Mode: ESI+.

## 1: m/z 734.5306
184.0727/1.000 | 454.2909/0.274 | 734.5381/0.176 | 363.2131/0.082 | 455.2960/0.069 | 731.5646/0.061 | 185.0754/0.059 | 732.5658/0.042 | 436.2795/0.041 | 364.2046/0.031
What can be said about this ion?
Best ion formula, uncertain: C39H77NO9P+. A better scan would help confirm this. It comes off at 527 s.
Chance of each structure for C39H77NO9P [M]+: C=COCCCCCCCCCCCCC(=O)OC(COC(=O)CCCCCCCCCCCCCCC)COP(=O)(O)OCC[N+](C)(C)C: 10%; none of these: 90%
Peak assignments: 363.2131 = C21H31O5+; 436.2795 = C21H43NO6P+; 454.2909 = C21H45NO7P+; 734.5381 = precursor

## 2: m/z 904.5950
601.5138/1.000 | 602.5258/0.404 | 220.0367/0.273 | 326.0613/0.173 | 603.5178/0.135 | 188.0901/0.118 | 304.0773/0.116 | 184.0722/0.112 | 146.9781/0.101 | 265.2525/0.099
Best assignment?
Likely formula C47H86NO13P ([M+H]+, ion C47H87NO13P+). Class: Glycerophospholipids. It comes off at 530 s.
Chance of each structure for C47H86NO13P [M+H]+: CCCCCC=CCC=CCCCCCCCC(=O)OC(COC(=O)CCCCCCCC=CCCCCCCCC)COP(=O)(O)OCCNCC1(O)OCC(O)C(O)C1O (in silico): 10%; none of these: 90%
Peak assignments: 188.0901 = C8H14NO4+; 220.0367 = C7H11NO5P+; 265.2525 = C18H33O+; 602.5258 = C35H73NO4P+

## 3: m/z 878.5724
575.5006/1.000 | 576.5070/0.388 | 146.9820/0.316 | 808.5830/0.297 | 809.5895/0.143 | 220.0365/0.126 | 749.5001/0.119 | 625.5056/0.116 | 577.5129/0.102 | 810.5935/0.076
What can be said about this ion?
Likely formula C45H84NO13P ([M+H]+, ion C45H85NO13P+). Class: Glycerophospholipids. It comes off at 526 s.
Chance of each structure for C45H84NO13P [M+H]+: CCCCCC=CCC=CCCCCCCCC(=O)OC(COC(=O)CCCCCCCCCCCCCCC)COP(=O)(O)OCCNCC1(O)OCC(O)C(O)C1O: 18%; none of these: 82%
Peak assignments: 220.0365 = C7H11NO5P+; 575.5006 = C37H67O4+; 576.5070 = C33H71NO4P+; 625.5056 = C37H69O7+

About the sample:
Source given for the study: animalia
MS platform: maXis
Preparation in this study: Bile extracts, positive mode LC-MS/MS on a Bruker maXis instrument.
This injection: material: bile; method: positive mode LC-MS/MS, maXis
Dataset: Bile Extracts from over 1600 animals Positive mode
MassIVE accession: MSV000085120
